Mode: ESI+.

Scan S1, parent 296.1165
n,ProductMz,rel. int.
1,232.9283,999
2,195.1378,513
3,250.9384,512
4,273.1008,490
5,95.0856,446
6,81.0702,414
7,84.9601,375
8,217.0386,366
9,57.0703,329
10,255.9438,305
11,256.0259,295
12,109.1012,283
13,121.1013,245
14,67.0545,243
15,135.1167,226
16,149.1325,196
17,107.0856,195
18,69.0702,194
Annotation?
Fragments with one fitting formula: 149.1325 C11H17+, 135.1167 C10H15+, 121.1013 C9H13+, 109.1012 C8H13+, 107.0856 C8H11+, 95.0856 C7H11+, 81.0702 C6H9+, 69.0702 C5H9+, 67.0545 C5H7+, 57.0703 C4H9+. RT = 4.8 min

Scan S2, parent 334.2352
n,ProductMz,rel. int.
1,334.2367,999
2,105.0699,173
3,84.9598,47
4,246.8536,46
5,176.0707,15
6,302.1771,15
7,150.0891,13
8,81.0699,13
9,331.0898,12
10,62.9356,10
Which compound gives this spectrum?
Fragments with one fitting formula: 105.0699 C8H9+, 81.0699 C6H9+. RT = 4.8 min

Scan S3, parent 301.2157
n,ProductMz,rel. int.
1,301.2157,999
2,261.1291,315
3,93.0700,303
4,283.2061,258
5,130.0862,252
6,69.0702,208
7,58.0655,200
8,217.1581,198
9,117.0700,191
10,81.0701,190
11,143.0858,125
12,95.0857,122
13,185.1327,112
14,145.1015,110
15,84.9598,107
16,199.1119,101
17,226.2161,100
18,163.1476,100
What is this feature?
Neutral losses: H2O to 283.2061. Fragments with one fitting formula: 163.1476 C12H19+, 145.1015 C11H13+, 143.0858 C11H11+, 117.0700 C9H9+, 95.0857 C7H11+, 93.0700 C7H9+, 81.0701 C6H9+, 69.0702 C5H9+, 58.0655 C3H8N+. RT = 4.8 min

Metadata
Source: Mus musculus
Instrument: Q Exactive
Study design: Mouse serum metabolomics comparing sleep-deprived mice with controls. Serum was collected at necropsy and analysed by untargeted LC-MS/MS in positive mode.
Health: healthy
Extract: methanol-water (4:1)
Treatment: control (no sleep deprivation)
Method: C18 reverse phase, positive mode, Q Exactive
Strain: C57BL/6N
Material: serum
Study: ONR Primary - plasma
Keywords: sleep, GNPS, plasma, metabolomics
